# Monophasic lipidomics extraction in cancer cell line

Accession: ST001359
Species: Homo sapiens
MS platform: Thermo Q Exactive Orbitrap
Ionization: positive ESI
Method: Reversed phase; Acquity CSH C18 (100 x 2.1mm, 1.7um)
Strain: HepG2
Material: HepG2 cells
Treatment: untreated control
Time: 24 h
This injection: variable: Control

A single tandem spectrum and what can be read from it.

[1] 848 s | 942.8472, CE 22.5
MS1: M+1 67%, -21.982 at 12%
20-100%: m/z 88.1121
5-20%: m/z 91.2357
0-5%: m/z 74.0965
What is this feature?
Ion formula probably C60H112NO6+.
